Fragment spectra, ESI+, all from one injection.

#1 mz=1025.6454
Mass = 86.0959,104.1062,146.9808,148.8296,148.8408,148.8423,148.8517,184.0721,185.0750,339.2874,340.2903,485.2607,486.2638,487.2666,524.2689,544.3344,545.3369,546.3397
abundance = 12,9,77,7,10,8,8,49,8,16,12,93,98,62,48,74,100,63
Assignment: Low-mass fragments fit 104.1062 C5H14NO+, 86.0959 C5H12N+. Retention time: 204 s. CE 27.

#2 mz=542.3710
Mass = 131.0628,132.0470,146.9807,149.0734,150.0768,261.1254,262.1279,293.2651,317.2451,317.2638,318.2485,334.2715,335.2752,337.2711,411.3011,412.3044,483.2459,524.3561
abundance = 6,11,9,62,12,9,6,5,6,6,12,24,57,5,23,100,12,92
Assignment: Ion C29H53N2O5S+, likely [M+H]+ of C29H52N2O5S; structure open. Class: Fatty Acyls. What was isolated is the M+1 isotope of that ion. Retention time: 321 s. CE 27.

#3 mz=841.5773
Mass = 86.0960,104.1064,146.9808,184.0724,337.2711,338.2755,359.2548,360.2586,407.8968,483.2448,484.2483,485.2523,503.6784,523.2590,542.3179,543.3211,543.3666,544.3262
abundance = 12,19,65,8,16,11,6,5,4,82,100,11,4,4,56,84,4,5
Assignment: Low-mass fragments fit 104.1064 C5H14NO+, 86.0960 C5H12N+. Possible markers: 104.1064 (choline). Retention time: 165 s. CE 27.

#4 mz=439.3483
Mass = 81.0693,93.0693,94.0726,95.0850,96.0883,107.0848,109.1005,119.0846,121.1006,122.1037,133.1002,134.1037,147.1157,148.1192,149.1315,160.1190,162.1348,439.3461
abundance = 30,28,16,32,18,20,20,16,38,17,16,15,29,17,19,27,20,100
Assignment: Low-mass fragments fit 149.1315 C11H17+, 147.1157 C11H15+, 133.1002 C10H13+, 121.1006 C9H13+, 119.0846 C9H11+, 109.1005 C8H13+, 107.0848 C8H11+, 95.0850 C7H11+, 93.0693 C7H9+, 81.0693 C6H9+. Retention time: 344 s. CE 27.

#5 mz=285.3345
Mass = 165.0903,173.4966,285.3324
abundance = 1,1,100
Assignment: The ion is C19H42N+. What was isolated is the M+1 isotope of that ion. Retention time: 181 s. CE 27.

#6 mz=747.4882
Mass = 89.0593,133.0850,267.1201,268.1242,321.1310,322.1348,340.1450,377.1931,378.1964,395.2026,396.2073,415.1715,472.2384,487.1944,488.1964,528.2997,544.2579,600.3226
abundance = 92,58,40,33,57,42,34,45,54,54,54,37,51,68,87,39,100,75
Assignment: Low-mass fragments fit 133.0850 C6H13O3+, 89.0593 C4H9O2+. Possible markers: 133.0850 (polyethylene glycol unit), 89.0593 (polyethylene glycol unit). Retention time: 279 s. CE 27.

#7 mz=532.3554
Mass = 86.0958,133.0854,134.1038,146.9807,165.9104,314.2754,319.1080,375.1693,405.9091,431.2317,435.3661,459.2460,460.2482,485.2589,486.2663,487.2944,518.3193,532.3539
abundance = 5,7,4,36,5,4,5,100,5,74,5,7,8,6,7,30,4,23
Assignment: Losses from the precursor: C2H7N to 487.2944. Low-mass fragments fit 133.0854 C6H13O3+, 86.0958 C5H12N+. Retention time: 191 s. CE 27.

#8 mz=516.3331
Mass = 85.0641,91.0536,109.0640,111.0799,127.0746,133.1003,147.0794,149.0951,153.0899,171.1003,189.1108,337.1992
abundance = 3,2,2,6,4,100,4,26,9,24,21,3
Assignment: Formula candidates: C30H46NO6+, score 0.38. Low-mass fragments fit 171.1003 C9H15O3+, 149.0951 C10H13O+, 133.1003 C10H13+, 111.0799 C7H11O+. Retention time: 224 s. CE 27.

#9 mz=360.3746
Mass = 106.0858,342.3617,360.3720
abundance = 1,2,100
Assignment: Ion formula probably C22H48NO2+. What was isolated is the M+2 isotope of that ion. Retention time: 263 s. CE 27.

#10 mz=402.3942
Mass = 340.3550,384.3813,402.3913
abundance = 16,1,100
ion = C22H46NO+ loss of C2H6O2,C24H50NO2+ loss of H2O,C24H52NO3+ (precursor)
Assignment: Ion C24H52NO3+, likely [M+H]+ of C24H51NO3; structure open. Class: Organonitrogen compounds. Retention time: 273 s. CE 27.
Possible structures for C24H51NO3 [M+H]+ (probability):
  2-[2-(2-hydroxyethoxy)ethyl-octadecylamino]ethanol, CCCCCCCCCCCCCCCCCCN(CCO)CCOCCO, p=0.49
  none of these, p=0.51

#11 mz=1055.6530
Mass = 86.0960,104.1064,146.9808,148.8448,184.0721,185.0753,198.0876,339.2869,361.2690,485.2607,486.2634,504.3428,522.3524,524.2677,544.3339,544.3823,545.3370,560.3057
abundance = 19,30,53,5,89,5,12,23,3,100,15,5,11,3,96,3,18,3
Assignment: Low-mass fragments fit 104.1064 C5H14NO+, 86.0960 C5H12N+. Possible markers: 104.1064 (choline). The spectrum may be mixed. Retention time: 202 s. CE 27.

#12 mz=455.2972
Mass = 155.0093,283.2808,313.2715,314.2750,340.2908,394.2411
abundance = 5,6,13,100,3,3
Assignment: The ion is C21H45NO7P+. What was isolated is the M+1 isotope of that ion. Retention time: 201 s. CE 27.

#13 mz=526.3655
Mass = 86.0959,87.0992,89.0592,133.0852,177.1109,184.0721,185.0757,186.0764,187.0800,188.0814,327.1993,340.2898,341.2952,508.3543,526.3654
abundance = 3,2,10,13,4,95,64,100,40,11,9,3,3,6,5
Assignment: Low-mass fragments fit 133.0852 C6H13O3+, 89.0592 C4H9O2+. Retention time: 204 s. CE 27.

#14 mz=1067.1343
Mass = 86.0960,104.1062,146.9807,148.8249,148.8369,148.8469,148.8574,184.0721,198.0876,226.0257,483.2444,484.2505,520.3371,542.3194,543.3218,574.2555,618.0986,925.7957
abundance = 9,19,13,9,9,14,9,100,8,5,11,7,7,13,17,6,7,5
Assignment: Low-mass fragments fit 104.1062 C5H14NO+, 86.0960 C5H12N+. Possible markers: 104.1062 (choline). Retention time: 140 s. CE 27.

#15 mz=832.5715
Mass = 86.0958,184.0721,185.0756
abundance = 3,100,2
ion = -,C5H15NO4P+,-
Assignment: Ion formula probably C44H83NO11P+. Class: Glycerophospholipids. Retention time: 338 s. CE 27.

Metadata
Species: Helicoverpa armigera
Instrument: Thermo Fusion Tribrid Orbitrap
Time: early response (0.5-6 h)
Treatment: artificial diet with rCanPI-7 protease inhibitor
Material: whole larvae
Medium: artificial diet
Method: positive mode
Run details: sample source: Early
Title: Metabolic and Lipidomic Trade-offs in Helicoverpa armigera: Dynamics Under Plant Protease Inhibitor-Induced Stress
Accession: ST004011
